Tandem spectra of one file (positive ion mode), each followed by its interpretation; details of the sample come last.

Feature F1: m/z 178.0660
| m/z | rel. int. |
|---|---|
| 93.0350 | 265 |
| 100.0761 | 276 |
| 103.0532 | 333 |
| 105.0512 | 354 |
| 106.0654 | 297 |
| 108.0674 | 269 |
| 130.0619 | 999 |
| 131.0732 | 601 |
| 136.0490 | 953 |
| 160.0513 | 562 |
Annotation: Losses from the precursor: CH4S to 130.0619. Formula: undetermined. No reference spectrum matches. It comes off at 4.6 min.

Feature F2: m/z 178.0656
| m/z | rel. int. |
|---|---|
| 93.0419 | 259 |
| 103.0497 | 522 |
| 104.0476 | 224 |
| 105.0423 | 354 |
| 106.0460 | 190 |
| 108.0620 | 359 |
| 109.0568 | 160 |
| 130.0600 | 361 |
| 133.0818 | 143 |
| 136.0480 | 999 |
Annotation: Losses from the precursor: CH4S to 130.0600. Formula: undetermined. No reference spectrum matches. It comes off at 4.7 min.

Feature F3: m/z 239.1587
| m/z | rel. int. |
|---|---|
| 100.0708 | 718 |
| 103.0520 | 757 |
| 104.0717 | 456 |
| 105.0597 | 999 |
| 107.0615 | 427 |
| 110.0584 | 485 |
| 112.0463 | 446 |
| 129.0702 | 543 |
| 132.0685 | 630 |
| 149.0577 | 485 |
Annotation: By mass alone: 104.0717 C4H10NO2+. Formula: undetermined. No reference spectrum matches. It comes off at 4.7 min.

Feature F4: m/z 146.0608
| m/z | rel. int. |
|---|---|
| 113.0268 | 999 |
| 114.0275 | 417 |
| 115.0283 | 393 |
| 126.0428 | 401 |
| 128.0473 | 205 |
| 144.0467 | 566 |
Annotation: Best ion formula, uncertain: C9H8NO+. Some main peaks are unassigned, so the spectrum may be mixed. It comes off at 4.8 min.

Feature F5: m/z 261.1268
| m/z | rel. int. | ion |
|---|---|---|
| 91.0506 | 322 | C2H7N2O2+ |
| 97.0518 | 79 |  |
| 98.0572 | 84 |  |
| 103.0529 | 512 | C8H7+ |
| 107.0487 | 999 | C7H7O+ |
| 108.0507 | 151 |  |
| 113.0703 | 86 | C5H9N2O+ |
| 121.0646 | 322 | C8H9O+ |
| 130.0599 | 128 |  |
| 136.0721 | 117 |  |
Annotation: Likely cyclo(tyrosyl-prolyl), O=C1NC(Cc2ccc(O)cc2)C(=O)N2CCCC12 or a close isomer (C14H16N2O3, [M+H]+). It comes off at 5.3 min.
Candidates for C14H16N2O3 [M+H]+, with the chance of each: cyclo(tyrosyl-prolyl), O=C1NC(Cc2ccc(O)cc2)C(=O)N2CCCC12, p=0.71 | O=C1NC2CCCN(C2=O)C1Cc1ccc(O)cc1, p=0.04 | none of these, p=0.25

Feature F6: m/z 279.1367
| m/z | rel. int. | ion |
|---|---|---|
| 104.0488 | 21 |  |
| 106.0620 | 22 |  |
| 120.0793 | 87 | C8H10N+ |
| 131.0585 | 68 | C8H7N2+ |
| 132.0660 | 222 | C5H10NO3+ |
| 133.0677 | 34 |  |
| 147.0927 | 999 | C9H11N2+ |
| 148.0941 | 162 |  |
Annotation: [M+H]+ of C14H18N2O4, probably alpha-ribazole, Cc1cc2ncn(C3OC(CO)C(O)C3O)c2cc1C. Class: Nucleoside and nucleotide analogues. It comes off at 5.5 min.
Candidates for C14H18N2O4 [M+H]+, with the chance of each: alpha-ribazole, Cc1cc2ncn(C3OC(CO)C(O)C3O)c2cc1C, p=0.81 | none of these, p=0.19

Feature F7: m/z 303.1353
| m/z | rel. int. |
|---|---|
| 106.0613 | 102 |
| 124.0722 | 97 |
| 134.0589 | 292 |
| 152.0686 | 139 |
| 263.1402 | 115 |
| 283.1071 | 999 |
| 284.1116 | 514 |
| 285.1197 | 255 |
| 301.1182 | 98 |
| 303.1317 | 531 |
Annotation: Losses from the precursor: H2O to 285.1197. Candidate ion formulas, none certain: C16H19N2O4+, score 0.66. Top candidate: [M+H]+ of C16H18N2O4. Under C16H19N2O4+: peaks explained: 285.1197 C16H17N2O3+, 152.0686 C8H10NO2+, 134.0589 C8H8NO+. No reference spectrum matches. It comes off at 6.7 min.

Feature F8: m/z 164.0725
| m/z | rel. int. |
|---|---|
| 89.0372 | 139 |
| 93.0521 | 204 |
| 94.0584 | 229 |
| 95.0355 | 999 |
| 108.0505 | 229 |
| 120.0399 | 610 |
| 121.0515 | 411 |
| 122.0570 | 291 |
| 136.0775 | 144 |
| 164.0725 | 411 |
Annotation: Best ion formula, uncertain: C9H10NO2+. It comes off at 6.9 min.

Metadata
Organism or sample type: Streptomyces
Mass spectrometer: micrOTOF-Q II
Run details: method: C18 reverse phase, ESI positive, micrOTOF-Q II; material: bacterial culture extract; extract: ethyl acetate; insecticidal activity class: A; medium: A1 liquid medium
Data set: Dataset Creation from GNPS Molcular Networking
